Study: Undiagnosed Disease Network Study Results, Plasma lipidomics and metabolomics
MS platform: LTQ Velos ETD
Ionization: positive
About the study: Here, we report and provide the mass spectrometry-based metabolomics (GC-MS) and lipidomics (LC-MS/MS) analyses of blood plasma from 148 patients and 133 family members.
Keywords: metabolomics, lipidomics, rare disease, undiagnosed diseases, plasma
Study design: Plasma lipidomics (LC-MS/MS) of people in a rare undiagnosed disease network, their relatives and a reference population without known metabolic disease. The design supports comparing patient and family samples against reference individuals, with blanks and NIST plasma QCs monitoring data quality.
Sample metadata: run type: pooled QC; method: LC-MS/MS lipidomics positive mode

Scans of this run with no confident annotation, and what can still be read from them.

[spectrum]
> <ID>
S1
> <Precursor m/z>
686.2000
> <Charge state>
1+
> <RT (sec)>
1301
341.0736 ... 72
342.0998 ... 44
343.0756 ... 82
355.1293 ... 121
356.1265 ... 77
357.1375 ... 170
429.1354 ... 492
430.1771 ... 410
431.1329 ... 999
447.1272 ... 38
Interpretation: Likely siloxane background ion. A better scan would help confirm this.

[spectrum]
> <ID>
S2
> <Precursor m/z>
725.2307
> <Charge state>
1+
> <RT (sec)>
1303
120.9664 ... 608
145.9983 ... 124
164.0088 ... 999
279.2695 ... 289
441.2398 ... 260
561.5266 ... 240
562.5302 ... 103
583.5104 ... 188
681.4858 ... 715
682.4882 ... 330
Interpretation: Tentative composition C33H41O18+. A better scan would help confirm this. Some main peaks are unassigned, so the spectrum may be mixed.

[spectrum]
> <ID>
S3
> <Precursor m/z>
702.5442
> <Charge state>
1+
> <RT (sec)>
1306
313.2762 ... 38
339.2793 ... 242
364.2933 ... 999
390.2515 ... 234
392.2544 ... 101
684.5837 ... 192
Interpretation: Tentative composition C39H77NO7P+. A better scan would help confirm this. Some main peaks are unassigned, so the spectrum may be mixed.

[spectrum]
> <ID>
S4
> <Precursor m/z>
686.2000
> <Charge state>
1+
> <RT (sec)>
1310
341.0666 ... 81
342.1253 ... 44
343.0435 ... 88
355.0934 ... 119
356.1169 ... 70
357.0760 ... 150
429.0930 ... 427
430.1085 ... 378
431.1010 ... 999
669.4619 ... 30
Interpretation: Likely siloxane background ion. A better scan would help confirm this.

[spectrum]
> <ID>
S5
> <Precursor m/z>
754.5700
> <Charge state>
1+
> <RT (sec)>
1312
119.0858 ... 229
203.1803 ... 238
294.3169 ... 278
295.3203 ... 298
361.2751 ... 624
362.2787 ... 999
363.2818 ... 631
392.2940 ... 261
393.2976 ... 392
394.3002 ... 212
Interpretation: Fragments with one fitting formula: 119.0858 C9H11+. No formula scored well. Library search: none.

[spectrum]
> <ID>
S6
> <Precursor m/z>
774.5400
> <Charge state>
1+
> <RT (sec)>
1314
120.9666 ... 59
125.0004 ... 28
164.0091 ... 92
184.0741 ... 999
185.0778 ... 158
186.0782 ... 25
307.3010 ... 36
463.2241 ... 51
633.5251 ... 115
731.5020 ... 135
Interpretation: Tentative composition C43H78NNaO7P+. A better scan would help confirm this.
Fragment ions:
  731.5020 = C41H73NaO7P+ (loss of C2H5N)
  463.2241 = C23H37NaO6P+
  164.0091 = C2H8NNaO4P+

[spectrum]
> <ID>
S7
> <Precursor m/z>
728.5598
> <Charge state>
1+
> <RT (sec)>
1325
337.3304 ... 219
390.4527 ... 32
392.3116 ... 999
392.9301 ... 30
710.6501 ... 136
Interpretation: Tentative composition C41H79NO7P+. A better scan would help confirm this.

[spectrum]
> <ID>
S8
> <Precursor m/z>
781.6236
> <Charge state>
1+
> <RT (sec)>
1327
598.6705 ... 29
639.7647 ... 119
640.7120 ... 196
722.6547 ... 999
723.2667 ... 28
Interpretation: Composition C43H87N2NaO6P+; not identified further. A better scan would help confirm this.

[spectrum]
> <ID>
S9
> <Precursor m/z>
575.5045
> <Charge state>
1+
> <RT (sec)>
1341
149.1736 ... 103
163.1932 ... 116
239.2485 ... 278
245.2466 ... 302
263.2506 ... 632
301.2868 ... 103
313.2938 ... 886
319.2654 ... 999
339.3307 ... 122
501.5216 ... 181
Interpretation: Tentative composition C37H67O4+.

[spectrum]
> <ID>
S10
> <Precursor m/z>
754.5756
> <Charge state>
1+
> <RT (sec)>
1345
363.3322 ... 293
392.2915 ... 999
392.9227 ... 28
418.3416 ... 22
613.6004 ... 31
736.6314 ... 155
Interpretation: Tentative composition C43H81NO7P+.
Fragment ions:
  392.2915 = C24H40O4+•

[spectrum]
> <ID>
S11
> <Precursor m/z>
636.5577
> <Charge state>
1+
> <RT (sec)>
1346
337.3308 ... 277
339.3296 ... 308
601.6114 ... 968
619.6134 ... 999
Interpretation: Likely inorganic or metal-containing ion.

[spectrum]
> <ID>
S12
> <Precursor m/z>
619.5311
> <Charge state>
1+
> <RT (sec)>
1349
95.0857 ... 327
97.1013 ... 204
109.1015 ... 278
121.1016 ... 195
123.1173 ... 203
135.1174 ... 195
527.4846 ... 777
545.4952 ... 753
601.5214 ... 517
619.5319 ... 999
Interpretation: Ion C39H71O5+, likely [M+H]+ of C39H70O5; structure open.
Fragment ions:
  619.5319 = C39H71O5+ (precursor)
  601.5214 = C39H69O4+ (loss of H2O)
  545.4952 = C36H65O3+ (loss of C3H6O2)
  527.4846 = C36H63O2+ (loss of C3H8O3)
  135.1174 = C10H15+
  123.1173 = C9H15+
  121.1016 = C9H13+
  109.1015 = C8H13+
  97.1013 = C7H13+
  95.0857 = C7H11+

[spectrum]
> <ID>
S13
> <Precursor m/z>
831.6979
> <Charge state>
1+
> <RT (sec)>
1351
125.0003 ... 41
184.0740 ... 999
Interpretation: Ion C47H96N2O7P+, likely [M+H]+ of C47H95N2O7P; structure open.
Fragment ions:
  184.0740 = C5H15NO4P+
  125.0003 = C2H6O4P+

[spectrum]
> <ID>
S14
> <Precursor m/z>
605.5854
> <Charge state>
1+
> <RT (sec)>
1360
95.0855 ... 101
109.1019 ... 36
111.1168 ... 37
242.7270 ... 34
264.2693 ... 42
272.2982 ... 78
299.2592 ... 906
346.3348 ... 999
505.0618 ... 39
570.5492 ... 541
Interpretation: Losses from the precursor: H2O + NH3 to 570.5492. Fragments with one fitting formula: 95.0855 C7H11+. No formula scored well. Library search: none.

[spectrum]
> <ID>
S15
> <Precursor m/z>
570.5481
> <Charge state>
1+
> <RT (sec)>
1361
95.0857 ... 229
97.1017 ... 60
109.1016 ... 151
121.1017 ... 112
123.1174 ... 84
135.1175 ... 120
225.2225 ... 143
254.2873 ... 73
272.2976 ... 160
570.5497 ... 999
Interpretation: Tentative composition C35H72NO4+. A better scan would help confirm this.
Fragment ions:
  570.5497 = C35H72NO4+ (precursor)
  225.2225 = C15H29O+
  135.1175 = C10H15+
  123.1174 = C9H15+
  121.1017 = C9H13+
  109.1016 = C8H13+
  97.1017 = C7H13+
  95.0857 = C7H11+

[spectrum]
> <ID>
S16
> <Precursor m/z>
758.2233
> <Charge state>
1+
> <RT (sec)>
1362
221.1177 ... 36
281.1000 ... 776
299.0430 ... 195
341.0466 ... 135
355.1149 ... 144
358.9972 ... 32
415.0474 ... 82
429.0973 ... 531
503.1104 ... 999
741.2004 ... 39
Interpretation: Likely siloxane background ion. A better scan would help confirm this.

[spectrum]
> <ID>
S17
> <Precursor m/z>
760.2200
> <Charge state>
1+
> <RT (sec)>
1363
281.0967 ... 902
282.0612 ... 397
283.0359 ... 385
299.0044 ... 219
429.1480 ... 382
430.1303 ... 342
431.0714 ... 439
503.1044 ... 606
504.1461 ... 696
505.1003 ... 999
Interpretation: Likely siloxane background ion. A better scan would help confirm this.

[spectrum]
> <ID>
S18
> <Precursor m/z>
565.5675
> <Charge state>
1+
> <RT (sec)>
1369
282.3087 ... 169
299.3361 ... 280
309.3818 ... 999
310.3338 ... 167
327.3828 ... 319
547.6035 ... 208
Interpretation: Tentative composition C36H73N2O2+. A better scan would help confirm this. Some main peaks are unassigned, so the spectrum may be mixed.

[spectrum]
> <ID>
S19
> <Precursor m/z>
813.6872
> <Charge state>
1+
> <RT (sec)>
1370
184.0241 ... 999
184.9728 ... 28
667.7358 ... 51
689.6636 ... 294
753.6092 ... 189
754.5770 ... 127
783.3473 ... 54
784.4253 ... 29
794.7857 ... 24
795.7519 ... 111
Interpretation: Composition C47H94N2O6P+; not identified further. A better scan would help confirm this.

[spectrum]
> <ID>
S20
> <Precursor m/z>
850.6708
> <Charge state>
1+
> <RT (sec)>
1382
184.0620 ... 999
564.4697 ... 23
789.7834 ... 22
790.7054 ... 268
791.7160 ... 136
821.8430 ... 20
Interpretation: Tentative composition C50H93NO7P+. A better scan would help confirm this.

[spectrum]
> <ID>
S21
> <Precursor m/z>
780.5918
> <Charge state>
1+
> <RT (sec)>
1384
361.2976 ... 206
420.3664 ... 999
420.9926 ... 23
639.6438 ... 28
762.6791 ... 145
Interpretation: Tentative composition C45H83NO7P+. A better scan would help confirm this.

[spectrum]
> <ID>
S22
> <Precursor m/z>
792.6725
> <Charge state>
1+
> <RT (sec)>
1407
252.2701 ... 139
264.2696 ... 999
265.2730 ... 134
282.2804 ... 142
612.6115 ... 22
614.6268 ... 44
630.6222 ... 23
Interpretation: Probably HexCer 42:2;O2, C48H91NO8, as [M+H-H2O]+.
Fragment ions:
  614.6268 = C42H80NO+ (loss of C6H10O6)
  282.2804 = C18H36NO+
  264.2696 = C18H34N+
  252.2701 = C17H34N+

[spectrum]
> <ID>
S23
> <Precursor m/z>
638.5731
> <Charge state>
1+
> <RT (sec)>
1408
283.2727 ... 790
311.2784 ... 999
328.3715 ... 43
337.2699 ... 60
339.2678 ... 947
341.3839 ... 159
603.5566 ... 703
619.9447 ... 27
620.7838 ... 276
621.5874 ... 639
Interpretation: Tentative composition C39H76NO5+. A better scan would help confirm this. Some main peaks are unassigned, so the spectrum may be mixed.

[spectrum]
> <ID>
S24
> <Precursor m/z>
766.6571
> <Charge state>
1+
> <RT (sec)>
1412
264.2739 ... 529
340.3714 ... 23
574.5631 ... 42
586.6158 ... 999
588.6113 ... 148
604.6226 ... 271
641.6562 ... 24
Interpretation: Composition C46H88NO7+; not identified further. A better scan would help confirm this.

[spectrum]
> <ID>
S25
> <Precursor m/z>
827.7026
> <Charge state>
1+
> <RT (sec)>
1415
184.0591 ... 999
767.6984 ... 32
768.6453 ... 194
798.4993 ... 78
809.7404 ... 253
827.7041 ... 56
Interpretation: Tentative composition C48H96N2O6P+. A better scan would help confirm this.

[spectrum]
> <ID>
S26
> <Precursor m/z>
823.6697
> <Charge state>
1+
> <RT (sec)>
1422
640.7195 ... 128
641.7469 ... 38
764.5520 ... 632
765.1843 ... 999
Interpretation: Composition C46H93N2NaO6P+; not identified further. A better scan would help confirm this. Some main peaks are unassigned, so the spectrum may be mixed.

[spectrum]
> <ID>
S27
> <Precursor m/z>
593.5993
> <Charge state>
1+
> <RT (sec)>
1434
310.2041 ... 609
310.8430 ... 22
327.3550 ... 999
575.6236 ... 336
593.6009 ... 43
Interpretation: Composition C38H77N2O2+; not identified further. A better scan would help confirm this. Some main peaks are unassigned, so the spectrum may be mixed.

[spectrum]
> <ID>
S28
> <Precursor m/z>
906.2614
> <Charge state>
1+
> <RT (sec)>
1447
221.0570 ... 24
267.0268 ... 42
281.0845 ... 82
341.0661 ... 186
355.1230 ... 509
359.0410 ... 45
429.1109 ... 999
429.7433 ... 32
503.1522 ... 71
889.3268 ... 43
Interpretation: Likely siloxane background ion. A better scan would help confirm this.

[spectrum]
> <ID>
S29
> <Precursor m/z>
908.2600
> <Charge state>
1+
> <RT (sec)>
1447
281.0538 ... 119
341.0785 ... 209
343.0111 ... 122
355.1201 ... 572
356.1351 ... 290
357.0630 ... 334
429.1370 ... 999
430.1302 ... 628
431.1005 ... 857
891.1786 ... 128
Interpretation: Likely siloxane background ion. A better scan would help confirm this.

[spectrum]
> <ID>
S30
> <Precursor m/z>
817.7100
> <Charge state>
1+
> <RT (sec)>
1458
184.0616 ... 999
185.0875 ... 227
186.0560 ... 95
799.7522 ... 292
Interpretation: Tentative composition C47H96N2O6P+. What was isolated is the M+2 isotope of that ion.

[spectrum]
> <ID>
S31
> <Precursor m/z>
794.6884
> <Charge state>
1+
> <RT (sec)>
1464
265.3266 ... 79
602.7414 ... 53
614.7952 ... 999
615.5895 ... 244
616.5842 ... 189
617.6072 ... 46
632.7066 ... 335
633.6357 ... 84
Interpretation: Composition C48H92NO7+; not identified further. A better scan would help confirm this. Some main peaks are unassigned, so the spectrum may be mixed.

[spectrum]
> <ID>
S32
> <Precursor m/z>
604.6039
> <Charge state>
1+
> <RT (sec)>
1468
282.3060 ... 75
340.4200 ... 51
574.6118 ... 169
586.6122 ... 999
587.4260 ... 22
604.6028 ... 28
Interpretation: Likely inorganic or metal-containing ion.

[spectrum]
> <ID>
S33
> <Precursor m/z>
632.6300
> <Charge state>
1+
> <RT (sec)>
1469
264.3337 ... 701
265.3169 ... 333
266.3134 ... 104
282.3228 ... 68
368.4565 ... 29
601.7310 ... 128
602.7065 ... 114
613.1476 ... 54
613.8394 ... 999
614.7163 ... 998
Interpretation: Likely inorganic or metal-containing ion. A better scan would help confirm this.

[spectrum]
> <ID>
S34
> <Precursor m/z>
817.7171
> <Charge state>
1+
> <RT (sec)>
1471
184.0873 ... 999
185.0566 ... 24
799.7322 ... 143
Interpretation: Probably SM 42:0;O2, C47H97N2O6P, as [M+H]+. A better scan would help confirm this.
